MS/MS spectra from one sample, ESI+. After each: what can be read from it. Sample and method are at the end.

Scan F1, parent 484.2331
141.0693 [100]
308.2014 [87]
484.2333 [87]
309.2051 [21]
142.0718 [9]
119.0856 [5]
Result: Ion formula C27H34NO7+; adduct and structure open. Retention 3.3 min.

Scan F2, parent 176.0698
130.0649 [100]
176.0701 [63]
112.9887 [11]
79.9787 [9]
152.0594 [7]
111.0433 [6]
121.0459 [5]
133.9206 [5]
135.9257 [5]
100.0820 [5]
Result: Likely Indole-3-acetic acid, O=C(O)Cc1c[nH]c2ccccc12 (C10H9NO2, [M+H]+). This scan alone may not settle the call. Estimated probability 0.71. Retention 2.8 min.
Possible structures for C10H9NO2 [M+H]+ (probability): Indole-3-acetic acid, O=C(O)Cc1c[nH]c2ccccc12 0.71; other 0.29
Annotated peaks: m/z 176.0701 precursor; m/z 130.0649 C9H8N+ indolylmethyl (quinolinium); m/z 111.0433 C6H7O2+ (C4H3N lost)

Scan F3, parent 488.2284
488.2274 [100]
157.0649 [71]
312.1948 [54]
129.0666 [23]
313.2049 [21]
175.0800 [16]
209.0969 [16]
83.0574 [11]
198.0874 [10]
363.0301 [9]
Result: Losses from the precursor: C6H8O6 to 312.1948. Retention 2.9 min.

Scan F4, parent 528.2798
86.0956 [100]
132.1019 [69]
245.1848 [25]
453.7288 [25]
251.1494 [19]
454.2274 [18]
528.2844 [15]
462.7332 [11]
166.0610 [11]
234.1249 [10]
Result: Small ions: 132.1019 C6H14NO2+, 86.0956 C5H12N+. Retention 3.2 min.

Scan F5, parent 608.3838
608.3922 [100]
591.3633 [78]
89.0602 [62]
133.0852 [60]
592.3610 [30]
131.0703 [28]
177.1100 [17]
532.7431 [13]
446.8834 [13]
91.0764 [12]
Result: Small ions: 133.0852 C6H13O3+, 131.0703 C6H11O3+. Retention 2.7 min.

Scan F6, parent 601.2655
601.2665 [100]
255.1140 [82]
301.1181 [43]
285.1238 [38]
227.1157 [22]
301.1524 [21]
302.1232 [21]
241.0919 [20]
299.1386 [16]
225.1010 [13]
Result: Likely formula C33H36N4O7 ([M+H]+, ion C33H37N4O7+). Retention 3.2 min.

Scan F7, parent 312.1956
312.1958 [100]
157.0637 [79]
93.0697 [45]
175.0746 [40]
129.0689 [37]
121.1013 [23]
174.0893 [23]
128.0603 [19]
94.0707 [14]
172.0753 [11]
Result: Likely formula C20H25NO2 ([M+H]+, ion C20H26NO2+). Estimated probability 0.83. Retention 3.2 min.
Annotated peaks: m/z 312.1958 precursor; m/z 175.0746 C11H11O2+ (C9H15N lost); m/z 172.0753 C11H10NO+ (C9H16O lost); m/z 157.0637 C11H9O+ (C9H17NO lost); m/z 129.0689 C10H9+ (C10H17NO2 lost); m/z 121.1013 C9H13+ (C11H13NO2 lost); m/z 93.0697 C7H9+

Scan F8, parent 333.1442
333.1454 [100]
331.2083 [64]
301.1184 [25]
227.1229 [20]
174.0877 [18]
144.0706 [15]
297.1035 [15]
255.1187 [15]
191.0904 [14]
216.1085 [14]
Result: Unassigned. Retention 3.2 min.

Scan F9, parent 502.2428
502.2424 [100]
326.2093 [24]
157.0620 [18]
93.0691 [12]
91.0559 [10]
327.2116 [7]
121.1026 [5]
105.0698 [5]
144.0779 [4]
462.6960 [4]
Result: Ion formula probably C27H36NO8+. Retention 3.3 min.

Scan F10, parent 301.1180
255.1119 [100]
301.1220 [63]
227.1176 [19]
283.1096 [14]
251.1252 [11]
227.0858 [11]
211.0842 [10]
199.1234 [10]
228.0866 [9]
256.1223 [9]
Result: Formula candidates: C16H17N2O4+ (25% of fragment height). If right, neutral C16H16N2O4, [M+H]+. If C16H17N2O4+: peaks explained: 255.1119 C15H15N2O2+, 227.1176 C14H15N2O+. Losses from the precursor: CH2O2 to 255.1119, C2H2O3 to 227.1176. Retention 3.2 min.

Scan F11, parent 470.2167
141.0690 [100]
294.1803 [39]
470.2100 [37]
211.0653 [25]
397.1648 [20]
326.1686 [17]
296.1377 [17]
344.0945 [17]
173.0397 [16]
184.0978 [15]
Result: Ion formula probably C26H32NO7+. This scan alone may not settle the call. Retention 3.2 min.

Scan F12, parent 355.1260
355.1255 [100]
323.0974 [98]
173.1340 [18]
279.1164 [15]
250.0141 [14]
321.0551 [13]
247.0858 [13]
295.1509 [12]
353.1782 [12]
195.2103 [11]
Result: Ion formula probably C17H20N2NaO5+. This scan alone may not settle the call. Retention 3.2 min.

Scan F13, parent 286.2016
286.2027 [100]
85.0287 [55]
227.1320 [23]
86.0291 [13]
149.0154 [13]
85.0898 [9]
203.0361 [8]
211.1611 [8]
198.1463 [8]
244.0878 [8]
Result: Small ions: 85.0287 C4H5O2+. Retention 3.1 min.

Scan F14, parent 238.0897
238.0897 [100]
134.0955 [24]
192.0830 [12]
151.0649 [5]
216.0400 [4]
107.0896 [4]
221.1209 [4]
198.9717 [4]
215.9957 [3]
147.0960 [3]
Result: Ion formula probably C12H16NO2S+. Retention 2.9 min.

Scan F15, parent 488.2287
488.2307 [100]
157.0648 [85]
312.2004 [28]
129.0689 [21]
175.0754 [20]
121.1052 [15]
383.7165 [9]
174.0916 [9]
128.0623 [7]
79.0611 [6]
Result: Small ions: 129.0689 C10H9+. Retention 2.9 min.

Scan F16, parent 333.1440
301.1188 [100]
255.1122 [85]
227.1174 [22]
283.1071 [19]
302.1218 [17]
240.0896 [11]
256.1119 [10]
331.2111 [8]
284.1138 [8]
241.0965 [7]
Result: Ion formula probably C17H21N2O5+. This scan alone may not settle the call. Retention 3.2 min.

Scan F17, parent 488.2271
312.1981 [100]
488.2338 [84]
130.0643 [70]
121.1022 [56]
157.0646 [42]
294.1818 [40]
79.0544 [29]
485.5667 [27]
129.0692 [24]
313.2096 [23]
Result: Small ions: 130.0643 C9H8N+, 129.0692 C10H9+, 79.0544 C6H7+. Retention 3.2 min.

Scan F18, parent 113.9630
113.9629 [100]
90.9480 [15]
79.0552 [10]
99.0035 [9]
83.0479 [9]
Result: Likely inorganic or metal-containing ion. This scan alone may not settle the call. Estimated probability 0.76. Retention 3.0 min.

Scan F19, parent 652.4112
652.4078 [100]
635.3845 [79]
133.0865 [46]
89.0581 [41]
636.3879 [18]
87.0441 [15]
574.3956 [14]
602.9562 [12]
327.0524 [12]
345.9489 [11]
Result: Likely HO-PEG14-OH, OCCOCCOCCOCCOCCOCCOCCOCCOCCOCCOCCOCCOCCOCCO (C28H58O15, [M+NH4]+). Retention 2.8 min.

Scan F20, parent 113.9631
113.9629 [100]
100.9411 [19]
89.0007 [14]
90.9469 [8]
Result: Likely inorganic or metal-containing ion. This scan alone may not settle the call. Estimated probability 0.77. Retention 2.9 min.

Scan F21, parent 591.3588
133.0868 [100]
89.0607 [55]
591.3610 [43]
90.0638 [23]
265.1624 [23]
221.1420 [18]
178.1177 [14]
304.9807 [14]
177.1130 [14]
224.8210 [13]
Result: Ion formula C26H55O14+; adduct and structure open. Retention 2.7 min.

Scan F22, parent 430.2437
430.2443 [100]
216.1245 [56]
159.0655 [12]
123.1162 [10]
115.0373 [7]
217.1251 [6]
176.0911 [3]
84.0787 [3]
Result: Ion formula C21H36NO8+; adduct and structure open. This scan alone may not settle the call. Retention 2.7 min.

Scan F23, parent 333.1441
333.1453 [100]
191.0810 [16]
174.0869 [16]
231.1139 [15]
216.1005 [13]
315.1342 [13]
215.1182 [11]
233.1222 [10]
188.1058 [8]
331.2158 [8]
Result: Ion formula probably C17H21N2O5+. Retention 3.2 min.

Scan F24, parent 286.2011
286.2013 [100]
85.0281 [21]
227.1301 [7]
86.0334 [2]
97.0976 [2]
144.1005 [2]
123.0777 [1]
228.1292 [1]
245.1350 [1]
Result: Ion formula C15H28NO4+; adduct and structure open. Likely class: Fatty Acyls. This scan alone may not settle the call. Estimated probability 0.98. Retention 3.1 min.
Annotated peaks: m/z 286.2013 precursor; m/z 144.1005 C7H14NO2+ (C8H14O2 lost); m/z 85.0281 C4H5O2+

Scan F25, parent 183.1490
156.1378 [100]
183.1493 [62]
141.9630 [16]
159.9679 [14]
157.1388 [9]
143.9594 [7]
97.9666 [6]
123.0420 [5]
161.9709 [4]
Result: Likely formula C10H18N2O ([M+H]+, ion C10H19N2O+). This scan alone may not settle the call. Estimated probability 0.92. Retention 3.1 min.
Annotated peaks: m/z 183.1493 precursor; m/z 156.1378 C9H18NO+ (HCN lost)

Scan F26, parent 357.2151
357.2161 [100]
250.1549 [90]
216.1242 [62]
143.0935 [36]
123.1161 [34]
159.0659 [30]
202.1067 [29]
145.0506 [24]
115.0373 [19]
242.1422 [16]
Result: Small ions: 145.0506 C7H5N4+, 123.1161 C9H15+. Retention 2.7 min.

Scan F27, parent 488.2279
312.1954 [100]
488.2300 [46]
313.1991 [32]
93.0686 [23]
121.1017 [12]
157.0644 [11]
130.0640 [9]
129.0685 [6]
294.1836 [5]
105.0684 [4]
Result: Ion formula probably C26H34NO8+. Estimated probability 0.65. Retention 3.1 min.
Annotated peaks: m/z 488.2300 precursor; m/z 312.1954 C20H26NO2+ (C6H8O6 lost); m/z 294.1836 C20H24NO+ (C6H10O7 lost); m/z 157.0644 C11H9O+; m/z 130.0640 C9H8N+; m/z 129.0685 C10H9+; m/z 121.1017 C9H13+; m/z 93.0686 C7H9+

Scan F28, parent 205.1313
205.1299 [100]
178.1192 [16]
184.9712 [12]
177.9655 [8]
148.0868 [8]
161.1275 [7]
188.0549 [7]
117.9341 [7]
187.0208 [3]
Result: Ion formula C10H18N2NaO+; adduct and structure open. This scan alone may not settle the call. Retention 3.1 min.

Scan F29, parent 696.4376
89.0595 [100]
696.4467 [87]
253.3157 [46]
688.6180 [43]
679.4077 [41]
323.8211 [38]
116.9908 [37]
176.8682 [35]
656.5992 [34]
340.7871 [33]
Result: Losses from the precursor: NH3 to 679.4077. Small ions: 89.0595 C4H9O2+. Retention 2.9 min.

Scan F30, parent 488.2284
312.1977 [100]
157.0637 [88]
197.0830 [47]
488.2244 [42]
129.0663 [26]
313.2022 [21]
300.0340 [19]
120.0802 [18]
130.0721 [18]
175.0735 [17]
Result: Small ions: 120.0802 C8H10N+. Retention 2.9 min.

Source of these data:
Organism: Homo sapiens
Acquired on: maXis 4G
Preparation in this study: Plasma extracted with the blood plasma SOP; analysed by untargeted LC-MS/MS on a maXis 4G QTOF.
Material: blood plasma
Clinical group: liver cirrhosis
Study: Nobel twin study blood plasma
